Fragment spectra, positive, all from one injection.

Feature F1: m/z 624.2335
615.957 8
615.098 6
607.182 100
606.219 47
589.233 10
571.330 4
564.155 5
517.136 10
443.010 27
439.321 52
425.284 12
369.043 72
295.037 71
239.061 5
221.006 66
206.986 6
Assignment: Likely siloxane background ion. This scan alone may not settle the call. (p = 0.93). It comes off at 93 s.

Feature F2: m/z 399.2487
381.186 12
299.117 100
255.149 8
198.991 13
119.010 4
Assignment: Ion formula C18H40O7P+; adduct and structure open. This scan alone may not settle the call. Some main peaks are unassigned, so the spectrum may be mixed. It comes off at 113 s.

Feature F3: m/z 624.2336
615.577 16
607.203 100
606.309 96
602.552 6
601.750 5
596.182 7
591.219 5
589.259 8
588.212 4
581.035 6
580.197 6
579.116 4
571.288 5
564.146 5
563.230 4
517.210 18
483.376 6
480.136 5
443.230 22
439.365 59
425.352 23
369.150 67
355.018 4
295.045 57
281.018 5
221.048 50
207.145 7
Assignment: Likely siloxane background ion. This scan alone may not settle the call. (p = 0.93). It comes off at 173 s.

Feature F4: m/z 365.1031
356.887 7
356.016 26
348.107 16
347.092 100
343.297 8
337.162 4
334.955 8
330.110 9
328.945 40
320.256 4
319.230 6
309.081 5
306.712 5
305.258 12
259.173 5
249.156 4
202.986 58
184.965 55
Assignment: Best ion formula, uncertain: C12H22NaO11+. Some main peaks are unassigned, so the spectrum may be mixed. It comes off at 222 s.

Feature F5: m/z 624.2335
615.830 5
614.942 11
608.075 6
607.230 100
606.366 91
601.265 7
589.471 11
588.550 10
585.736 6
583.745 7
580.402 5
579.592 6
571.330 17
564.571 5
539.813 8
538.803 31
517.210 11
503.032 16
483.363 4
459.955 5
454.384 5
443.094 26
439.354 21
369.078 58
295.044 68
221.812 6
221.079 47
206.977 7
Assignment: Likely siloxane background ion. This scan alone may not settle the call. (p = 0.93). It comes off at 239 s.

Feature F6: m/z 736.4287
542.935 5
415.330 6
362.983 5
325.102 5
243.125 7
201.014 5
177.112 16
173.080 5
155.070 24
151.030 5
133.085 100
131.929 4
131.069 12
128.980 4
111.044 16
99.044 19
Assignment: Best ion formula, uncertain: C32H66NO17+. (p = 0.57). It comes off at 278 s.
Peak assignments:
m/z 177.112 C8H17O4+
m/z 173.080 C8H13O4+
m/z 155.070 C8H11O3+
m/z 133.085 C6H13O3+
m/z 131.069 C6H11O3+
m/z 128.980 C4HO5+
m/z 111.044 C6H7O2+
m/z 99.044 C5H7O2+

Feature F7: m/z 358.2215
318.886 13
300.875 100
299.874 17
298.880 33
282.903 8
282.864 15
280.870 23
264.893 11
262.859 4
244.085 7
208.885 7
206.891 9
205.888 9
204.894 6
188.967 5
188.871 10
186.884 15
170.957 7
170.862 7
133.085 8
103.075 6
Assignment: Small ions: 133.085 C6H13O3+, 103.075 C5H11O2+. It comes off at 311 s.

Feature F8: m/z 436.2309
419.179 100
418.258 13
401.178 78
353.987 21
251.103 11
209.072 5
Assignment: Ion formula C23H34NO7+; adduct and structure open. This scan alone may not settle the call. Some main peaks are unassigned, so the spectrum may be mixed. It comes off at 485 s.

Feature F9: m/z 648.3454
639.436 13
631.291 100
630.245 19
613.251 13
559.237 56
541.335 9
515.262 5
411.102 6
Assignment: Best ion formula, uncertain: C33H50N3O10+. This scan alone may not settle the call. Some main peaks are unassigned, so the spectrum may be mixed. It comes off at 546 s.

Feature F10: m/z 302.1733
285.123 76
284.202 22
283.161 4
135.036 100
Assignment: Ion formula C18H24NO3+; adduct and structure open. This scan alone may not settle the call. Some main peaks are unassigned, so the spectrum may be mixed. It comes off at 587 s.

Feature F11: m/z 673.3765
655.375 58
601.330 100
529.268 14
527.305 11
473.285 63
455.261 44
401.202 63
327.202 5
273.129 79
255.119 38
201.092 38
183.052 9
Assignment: Best ion formula, uncertain: C34H57O13+. This scan alone may not settle the call. It comes off at 588 s.

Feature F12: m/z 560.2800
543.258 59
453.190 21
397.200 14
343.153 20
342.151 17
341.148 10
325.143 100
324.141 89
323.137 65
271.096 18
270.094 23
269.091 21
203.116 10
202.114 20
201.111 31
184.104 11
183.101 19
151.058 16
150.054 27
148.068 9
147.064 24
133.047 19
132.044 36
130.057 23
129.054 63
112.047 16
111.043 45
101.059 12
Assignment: Small ions: 129.054 C6H9O3+, 111.043 C6H7O2+, 101.059 C5H9O2+. It comes off at 600 s.

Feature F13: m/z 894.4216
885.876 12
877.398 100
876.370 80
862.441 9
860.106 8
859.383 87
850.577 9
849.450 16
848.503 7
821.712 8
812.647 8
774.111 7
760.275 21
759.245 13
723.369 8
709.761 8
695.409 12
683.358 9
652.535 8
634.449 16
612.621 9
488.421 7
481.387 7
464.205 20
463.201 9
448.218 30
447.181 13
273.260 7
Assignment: Losses from the precursor: NH3 to 877.398, H2O + NH3 to 859.383. It comes off at 613 s.

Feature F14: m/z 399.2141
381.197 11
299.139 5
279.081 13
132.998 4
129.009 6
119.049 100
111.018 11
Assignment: Best ion formula, uncertain: C24H31O5+. (p = 0.64). It comes off at 734 s.
Peak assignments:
m/z 119.049 C8H7O+

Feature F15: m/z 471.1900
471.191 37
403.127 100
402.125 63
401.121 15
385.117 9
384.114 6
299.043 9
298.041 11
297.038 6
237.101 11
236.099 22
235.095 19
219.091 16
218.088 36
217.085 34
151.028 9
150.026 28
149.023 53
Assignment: Losses from the precursor: C5H8 to 403.127. Formula candidates: C25H28FN2O6+ (score 0.22, explains 92%). It comes off at 810 s.

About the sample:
Organism: Homo sapiens
Mass spectrometer: LTQ Orbitrap Velos
Study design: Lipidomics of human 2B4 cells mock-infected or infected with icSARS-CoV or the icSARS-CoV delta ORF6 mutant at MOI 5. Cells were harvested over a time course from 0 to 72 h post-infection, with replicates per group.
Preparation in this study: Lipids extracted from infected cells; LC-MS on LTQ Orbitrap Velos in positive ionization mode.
Treatment: mock infection
Material: cells
Method: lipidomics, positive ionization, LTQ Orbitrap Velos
Time: 48 h post-infection
Dose: MOI 5
Strain: 2B4
Project: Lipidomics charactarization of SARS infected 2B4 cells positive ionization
Keywords: proteomics
